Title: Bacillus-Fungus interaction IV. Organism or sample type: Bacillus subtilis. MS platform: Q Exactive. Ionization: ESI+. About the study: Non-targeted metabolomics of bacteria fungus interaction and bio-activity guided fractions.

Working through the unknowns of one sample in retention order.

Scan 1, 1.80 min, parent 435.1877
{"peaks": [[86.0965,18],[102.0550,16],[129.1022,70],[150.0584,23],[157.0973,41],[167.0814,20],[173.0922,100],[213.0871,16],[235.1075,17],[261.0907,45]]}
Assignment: By mass alone: 102.0550 C4H8NO2+, 86.0965 C5H12N+. Commonly read as 86.0965 (leucine or isoleucine immonium), though other structures fit. Tentative formulas, best first: C20H27N4O7+ (score 0.41, explains 90%). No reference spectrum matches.

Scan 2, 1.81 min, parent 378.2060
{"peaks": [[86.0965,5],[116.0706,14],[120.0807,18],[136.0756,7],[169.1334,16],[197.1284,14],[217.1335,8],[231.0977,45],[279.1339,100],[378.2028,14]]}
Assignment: By mass alone: 120.0807 C8H10N+, 116.0706 C5H10NO2+. Commonly read as 120.0807 (phenylalanine immonium), though other structures fit. No confident formula. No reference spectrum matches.

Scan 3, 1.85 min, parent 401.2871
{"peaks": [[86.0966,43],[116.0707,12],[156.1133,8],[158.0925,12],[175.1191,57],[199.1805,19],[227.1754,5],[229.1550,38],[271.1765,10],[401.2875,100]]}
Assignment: [M+H]+ of C18H36N6O4; a weak lead is Ile-Arg-Leu, CCC(C)C(N)C(=O)NC(CCCN=C(N)N)C(=O)NC(CC(C)C)C(=O)O or something close to it. Likely class: Polypeptides. Confidence 0.52.

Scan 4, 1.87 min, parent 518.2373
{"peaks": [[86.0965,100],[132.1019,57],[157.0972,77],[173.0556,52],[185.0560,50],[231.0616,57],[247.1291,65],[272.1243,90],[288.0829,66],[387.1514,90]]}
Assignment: By mass alone: 173.0556 C6H9N2O4+, 86.0965 C5H12N+. Commonly read as 86.0965 (leucine or isoleucine immonium), though other structures fit. No confident formula. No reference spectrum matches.

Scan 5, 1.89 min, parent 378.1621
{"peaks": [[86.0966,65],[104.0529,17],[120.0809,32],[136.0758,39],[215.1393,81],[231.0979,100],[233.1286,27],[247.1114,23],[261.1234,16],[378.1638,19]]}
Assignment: By mass alone: 120.0809 C8H10N+, 86.0966 C5H12N+. Commonly read as 120.0809 (phenylalanine immonium), 86.0966 (leucine or isoleucine immonium), though other structures fit. No confident formula. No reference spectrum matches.

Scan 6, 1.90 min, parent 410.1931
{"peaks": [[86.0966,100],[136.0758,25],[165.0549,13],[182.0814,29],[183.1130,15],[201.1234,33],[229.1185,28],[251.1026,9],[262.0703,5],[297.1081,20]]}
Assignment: [M+H]+ of C19H27N3O7; a weak lead is Ile-Asp-Tyr, CCC(C)C(N)C(=O)NC(CC(=O)O)C(=O)NC(Cc1ccc(O)cc1)C(=O)O or something close to it. Confidence 0.52.
Possible structures for C19H27N3O7 [M+H]+ (probability): 37% Ile-Asp-Tyr, CCC(C)C(N)C(=O)NC(CC(=O)O)C(=O)NC(Cc1ccc(O)cc1)C(=O)O; 8% Leu-Asp-Tyr, CC(C)CC(N)C(=O)NC(CC(=O)O)C(=O)NC(Cc1ccc(O)cc1)C(=O)O; 55% none of these

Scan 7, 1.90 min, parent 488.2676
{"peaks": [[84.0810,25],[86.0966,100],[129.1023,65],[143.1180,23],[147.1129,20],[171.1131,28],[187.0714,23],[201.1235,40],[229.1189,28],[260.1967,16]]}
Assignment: By mass alone: 147.1129 C6H15N2O2+, 86.0966 C5H12N+, 84.0810 C5H10N+. Commonly read as 86.0966 (leucine or isoleucine immonium), 84.0810 (lysine or pipecolate immonium), though other structures fit. No confident formula. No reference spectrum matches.

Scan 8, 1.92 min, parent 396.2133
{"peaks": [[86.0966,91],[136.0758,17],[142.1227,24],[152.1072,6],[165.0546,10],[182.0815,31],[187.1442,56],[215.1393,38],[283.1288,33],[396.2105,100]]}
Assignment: C19H30N3O6+; most likely C19H29N3O6 as [M+H]+. No structure assigned. Likely class: Polypeptides. Confidence 0.94.
Possible structures for C19H29N3O6 [M+H]+ (probability): 27% Thr-Leu-Tyr, CC(C)CC(NC(=O)C(N)C(C)O)C(=O)NC(Cc1ccc(O)cc1)C(=O)O; 11% Thr-Ile-Tyr, CCC(C)C(NC(=O)C(N)C(C)O)C(=O)NC(Cc1ccc(O)cc1)C(=O)O; 62% none of these

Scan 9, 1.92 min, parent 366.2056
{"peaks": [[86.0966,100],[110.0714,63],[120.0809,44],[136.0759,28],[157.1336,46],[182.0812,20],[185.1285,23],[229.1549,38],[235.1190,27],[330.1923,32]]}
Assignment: By mass alone: 120.0809 C8H10N+, 86.0966 C5H12N+. Commonly read as 120.0809 (phenylalanine immonium), 86.0966 (leucine or isoleucine immonium), though other structures fit. No confident formula. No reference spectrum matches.

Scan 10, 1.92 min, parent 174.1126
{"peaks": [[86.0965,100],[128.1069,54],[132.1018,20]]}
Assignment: Precursor loses C2H2O to 132.1018, CH2O2 to 128.1069. [M+H]+ of C8H15NO3; a weak lead is N-acetyl-l-leucine, CC(=O)NC(CC(C)C)C(=O)O or something close to it. Likely class: Carboxylic acids and derivatives. Confidence 0.63.
Possible structures for C8H15NO3 [M+H]+ (probability): 63% N-acetyl-l-leucine, CC(=O)NC(CC(C)C)C(=O)O; 6% N-Acetyl-allo-isoleucine, CCC(C)C(NC(C)=O)C(=O)O; 6% N-acetyl-d-norleucine, CCCCC(NC(C)=O)C(=O)O; 25% none of these

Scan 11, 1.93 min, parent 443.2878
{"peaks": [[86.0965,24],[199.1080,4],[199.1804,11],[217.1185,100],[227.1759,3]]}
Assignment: C21H39N4O6+; most likely C21H38N4O6 as [M+H]+. No structure assigned. Likely class: Polypeptides. Confidence 0.81.

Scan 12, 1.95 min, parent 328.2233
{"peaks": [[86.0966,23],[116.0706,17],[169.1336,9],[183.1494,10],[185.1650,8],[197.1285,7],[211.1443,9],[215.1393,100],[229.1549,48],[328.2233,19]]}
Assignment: [M+H]+ of C16H29N3O4; a weak lead is Ile-Pro-Val, CCC(C)C(N)C(=O)N1CCCC1C(=O)NC(C(=O)O)C(C)C or something close to it. Confidence 0.51.
Possible structures for C16H29N3O4 [M+H]+ (probability): 24% CCC(C)C(NC(=O)C1CCCN1C(=O)C(N)C(C)C)C(=O)O; 17% Diprotin B, CC(C)CC(NC(=O)C1CCCN1C(=O)C(N)C(C)C)C(=O)O; 7% Ile-Pro-Val, CCC(C)C(N)C(=O)N1CCCC1C(=O)NC(C(=O)O)C(C)C; 52% none of these

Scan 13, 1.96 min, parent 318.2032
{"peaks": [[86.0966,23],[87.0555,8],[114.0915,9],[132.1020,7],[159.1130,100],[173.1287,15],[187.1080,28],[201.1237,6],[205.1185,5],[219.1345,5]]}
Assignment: C14H28N3O5+; most likely C14H27N3O5 as [M+H]+. No structure assigned. Likely class: Carboxylic acids and derivatives. Confidence 0.97.
Possible structures for C14H27N3O5 [M+H]+ (probability): 25% Ser-Val-Leu, CC(C)CC(NC(=O)C(NC(=O)C(N)CO)C(C)C)C(=O)O; 12% Ser-Val-Ile, CCC(C)C(NC(=O)C(NC(=O)C(N)CO)C(C)C)C(=O)O; 63% none of these

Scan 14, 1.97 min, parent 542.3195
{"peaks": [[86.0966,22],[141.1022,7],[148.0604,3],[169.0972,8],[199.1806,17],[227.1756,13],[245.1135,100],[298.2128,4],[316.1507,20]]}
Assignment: Best ion formula, uncertain: C25H44N5O8+. Confidence 0.68.

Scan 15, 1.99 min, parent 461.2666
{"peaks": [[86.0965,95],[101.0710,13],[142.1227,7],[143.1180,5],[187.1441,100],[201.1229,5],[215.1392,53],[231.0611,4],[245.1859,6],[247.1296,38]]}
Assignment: By mass alone: 101.0710 C4H9N2O+, 86.0965 C5H12N+. Commonly read as 86.0965 (leucine or isoleucine immonium), though other structures fit. Tentative formulas, best first: C25H37N2O6+ (score 0.09, explains 100%). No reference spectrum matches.

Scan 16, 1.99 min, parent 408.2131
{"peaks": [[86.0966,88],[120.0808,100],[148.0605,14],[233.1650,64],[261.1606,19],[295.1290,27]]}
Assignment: C20H30N3O6+; most likely C20H29N3O6 as [M+H]+. No structure assigned. Likely class: Polypeptides. Confidence 1.00.
Possible structures for C20H29N3O6 [M+H]+ (probability): 28% Leu-Phe-Glu, CC(C)CC(N)C(=O)NC(Cc1ccccc1)C(=O)NC(CCC(=O)O)C(=O)O; 17% Ile-Phe-Glu, CCC(C)C(N)C(=O)NC(Cc1ccccc1)C(=O)NC(CCC(=O)O)C(=O)O; 55% none of these

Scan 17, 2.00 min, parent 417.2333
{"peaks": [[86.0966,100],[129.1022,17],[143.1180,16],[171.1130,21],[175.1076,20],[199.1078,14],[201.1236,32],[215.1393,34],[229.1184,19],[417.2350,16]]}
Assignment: C18H33N4O7+; most likely C18H32N4O7 as [M+H]+. No structure assigned. Confidence 0.76.

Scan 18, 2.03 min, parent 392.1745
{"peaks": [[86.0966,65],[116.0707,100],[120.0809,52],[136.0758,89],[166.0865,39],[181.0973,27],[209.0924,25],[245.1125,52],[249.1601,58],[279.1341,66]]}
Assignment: By mass alone: 120.0809 C8H10N+, 116.0707 C5H10NO2+, 86.0966 C5H12N+. Commonly read as 120.0809 (phenylalanine immonium), 86.0966 (leucine or isoleucine immonium), though other structures fit. No confident formula. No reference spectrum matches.

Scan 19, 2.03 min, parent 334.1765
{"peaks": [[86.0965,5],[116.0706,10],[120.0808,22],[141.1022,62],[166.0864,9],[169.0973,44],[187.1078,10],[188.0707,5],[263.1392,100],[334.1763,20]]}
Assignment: Likely Ala-Pro-Phe, CC(N)C(=O)N1CCCC1C(=O)NC(Cc1ccccc1)C(=O)O or a close isomer (C17H23N3O4, [M+H]+). Confidence 0.74.
Possible structures for C17H23N3O4 [M+H]+ (probability): 74% Ala-Pro-Phe, CC(N)C(=O)N1CCCC1C(=O)NC(Cc1ccccc1)C(=O)O; 26% none of these

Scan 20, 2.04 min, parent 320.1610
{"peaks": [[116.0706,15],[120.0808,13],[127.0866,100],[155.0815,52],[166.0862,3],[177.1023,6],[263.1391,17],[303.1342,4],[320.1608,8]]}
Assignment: Likely Gly-Pro-Phe, NCC(=O)N1CCCC1C(=O)NC(Cc1ccccc1)C(=O)O or a close isomer (C16H21N3O4, [M+H]+). Likely class: Polypeptides. Confidence 0.74.
Possible structures for C16H21N3O4 [M+H]+ (probability): 74% Gly-Pro-Phe, NCC(=O)N1CCCC1C(=O)NC(Cc1ccccc1)C(=O)O; 26% none of these

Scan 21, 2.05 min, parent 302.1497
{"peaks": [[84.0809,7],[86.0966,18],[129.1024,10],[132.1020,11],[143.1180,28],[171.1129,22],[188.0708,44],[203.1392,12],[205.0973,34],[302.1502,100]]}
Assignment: Likely prolyltryptophan, O=C(O)C(Cc1c[nH]c2ccccc12)NC(=O)C1CCCN1 or a close isomer (C16H19N3O3, [M+H]+). Confidence 0.73.
Possible structures for C16H19N3O3 [M+H]+ (probability): 73% prolyltryptophan, O=C(O)C(Cc1c[nH]c2ccccc12)NC(=O)C1CCCN1; 27% none of these

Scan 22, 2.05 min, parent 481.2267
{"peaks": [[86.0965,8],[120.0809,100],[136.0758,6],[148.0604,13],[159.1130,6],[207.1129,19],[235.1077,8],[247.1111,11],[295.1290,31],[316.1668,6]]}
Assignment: Best ion formula, uncertain: C22H33N4O8+. This scan alone may not settle the call. Confidence 0.64.

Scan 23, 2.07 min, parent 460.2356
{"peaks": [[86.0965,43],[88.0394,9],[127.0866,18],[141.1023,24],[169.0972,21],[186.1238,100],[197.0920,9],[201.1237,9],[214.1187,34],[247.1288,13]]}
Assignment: By mass alone: 88.0394 C3H6NO2+, 86.0965 C5H12N+. Commonly read as 86.0965 (leucine or isoleucine immonium), though other structures fit. No confident formula. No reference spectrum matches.

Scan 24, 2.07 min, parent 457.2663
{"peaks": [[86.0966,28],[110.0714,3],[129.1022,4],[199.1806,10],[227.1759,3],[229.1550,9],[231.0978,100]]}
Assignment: The ion is C21H37N4O7+. This scan alone may not settle the call. Confidence 0.91.

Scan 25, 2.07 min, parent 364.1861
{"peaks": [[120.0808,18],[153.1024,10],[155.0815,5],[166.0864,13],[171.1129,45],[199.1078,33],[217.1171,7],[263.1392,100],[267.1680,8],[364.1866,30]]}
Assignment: Likely Thr-Pro-Phe, CC(O)C(N)C(=O)N1CCCC1C(=O)NC(Cc1ccccc1)C(=O)O or a close isomer (C18H25N3O5, [M+H]+). Likely class: Polypeptides. Confidence 0.76.
Possible structures for C18H25N3O5 [M+H]+ (probability): 76% Thr-Pro-Phe, CC(O)C(N)C(=O)N1CCCC1C(=O)NC(Cc1ccccc1)C(=O)O; 24% none of these

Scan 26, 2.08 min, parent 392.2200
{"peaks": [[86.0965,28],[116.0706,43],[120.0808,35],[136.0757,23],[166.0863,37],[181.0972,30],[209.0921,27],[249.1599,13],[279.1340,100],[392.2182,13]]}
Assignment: [M+H]+ of C20H29N3O5; a weak lead is Ile-Pro-Tyr, CCC(C)C(N)C(=O)N1CCCC1C(=O)NC(Cc1ccc(O)cc1)C(=O)O or something close to it. Confidence 0.51.

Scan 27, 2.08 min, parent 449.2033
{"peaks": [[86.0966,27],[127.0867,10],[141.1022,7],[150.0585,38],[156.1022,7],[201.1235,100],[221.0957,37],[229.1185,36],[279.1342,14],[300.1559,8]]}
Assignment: Best ion formula, uncertain: C21H29N4O7+. Another ion of the same compound would help confirm this. Confidence 0.79.

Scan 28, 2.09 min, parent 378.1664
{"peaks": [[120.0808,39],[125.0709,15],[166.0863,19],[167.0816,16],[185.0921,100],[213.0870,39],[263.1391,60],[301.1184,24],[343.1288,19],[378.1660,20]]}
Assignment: Precursor loses H2O + NH3 to 343.1288. [M+H]+ of C18H23N3O6; a weak lead is Asp-Pro-Phe, NC(CC(=O)O)C(=O)N1CCCC1C(=O)NC(Cc1ccccc1)C(=O)O or something close to it. Confidence 0.54.
Possible structures for C18H23N3O6 [M+H]+ (probability): 54% Asp-Pro-Phe, NC(CC(=O)O)C(=O)N1CCCC1C(=O)NC(Cc1ccccc1)C(=O)O; 46% none of these

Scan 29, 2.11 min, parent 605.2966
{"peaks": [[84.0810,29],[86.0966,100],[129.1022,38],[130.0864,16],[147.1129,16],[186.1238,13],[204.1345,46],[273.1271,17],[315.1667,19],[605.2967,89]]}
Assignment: C25H45N6O9S+; most likely C25H44N6O9S as [M+H]+. No structure assigned. Confidence 0.81.

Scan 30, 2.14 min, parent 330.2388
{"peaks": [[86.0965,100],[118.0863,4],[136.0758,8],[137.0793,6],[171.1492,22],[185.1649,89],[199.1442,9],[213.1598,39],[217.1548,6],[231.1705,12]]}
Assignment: [M+H]+ of C16H31N3O4; a weak lead is Ile-Val-Val, CCC(C)C(N)C(=O)NC(C(=O)NC(C(=O)O)C(C)C)C(C)C or something close to it. Likely class: Polypeptides. Confidence 0.52.
Possible structures for C16H31N3O4 [M+H]+ (probability): 22% Ile-Val-Val, CCC(C)C(N)C(=O)NC(C(=O)NC(C(=O)O)C(C)C)C(C)C; 19% Leu-Val-Val, CC(C)CC(N)C(=O)NC(C(=O)NC(C(=O)O)C(C)C)C(C)C; 3% Val-Leu-Val, CC(C)CC(NC(=O)C(N)C(C)C)C(=O)NC(C(=O)O)C(C)C; 56% none of these

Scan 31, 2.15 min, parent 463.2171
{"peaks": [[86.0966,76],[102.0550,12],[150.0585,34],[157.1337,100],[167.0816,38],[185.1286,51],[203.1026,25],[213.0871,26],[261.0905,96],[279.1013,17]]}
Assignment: By mass alone: 102.0550 C4H8NO2+, 86.0966 C5H12N+. Commonly read as 86.0966 (leucine or isoleucine immonium), though other structures fit. No confident formula. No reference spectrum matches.

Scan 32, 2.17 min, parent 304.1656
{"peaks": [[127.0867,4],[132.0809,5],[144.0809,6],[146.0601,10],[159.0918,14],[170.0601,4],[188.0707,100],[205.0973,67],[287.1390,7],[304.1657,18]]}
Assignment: [M+H]+ of C16H21N3O3; a weak lead is Val-trp, CC(C)C(N)C(=O)NC(Cc1c[nH]c2ccccc12)C(=O)O or something close to it. Likely class: Carboxylic acids and derivatives. Confidence 0.63.
Possible structures for C16H21N3O3 [M+H]+ (probability): 63% Val-trp, CC(C)C(N)C(=O)NC(Cc1c[nH]c2ccccc12)C(=O)O; 5% 2-(2-aminopentanoylamino)-3-(1H-indol-3-yl)propanoic acid, CCCC(N)C(=O)NC(Cc1c[nH]c2ccccc12)C(=O)O; 3% NCCCCC(=O)NC(Cc1c[nH]c2ccccc12)C(=O)O (in silico); 29% none of these

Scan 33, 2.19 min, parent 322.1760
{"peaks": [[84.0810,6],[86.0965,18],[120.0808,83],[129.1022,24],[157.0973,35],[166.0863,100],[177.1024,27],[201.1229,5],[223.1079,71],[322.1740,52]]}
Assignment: Likely Val-Gly-Phe, CC(C)C(N)C(=O)NCC(=O)NC(Cc1ccccc1)C(=O)O or a close isomer (C16H23N3O4, [M+H]+). Likely class: Polypeptides. Confidence 0.74.
Possible structures for C16H23N3O4 [M+H]+ (probability): 74% Val-Gly-Phe, CC(C)C(N)C(=O)NCC(=O)NC(Cc1ccccc1)C(=O)O; 26% none of these

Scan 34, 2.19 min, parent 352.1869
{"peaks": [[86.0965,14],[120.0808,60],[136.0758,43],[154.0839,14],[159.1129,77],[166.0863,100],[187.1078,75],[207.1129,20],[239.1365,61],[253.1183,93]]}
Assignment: [M+H]+ of C17H25N3O5; a weak lead is Val-Ser-Phe, CC(C)C(N)C(=O)NC(CO)C(=O)NC(Cc1ccccc1)C(=O)O or something close to it. Likely class: Polypeptides. Confidence 0.64.
Possible structures for C17H25N3O5 [M+H]+ (probability): 64% Val-Ser-Phe, CC(C)C(N)C(=O)NC(CO)C(=O)NC(Cc1ccccc1)C(=O)O; 3% Ser-Val-Phe, CC(C)C(NC(=O)C(N)CO)C(=O)NC(Cc1ccccc1)C(=O)O; 33% none of these
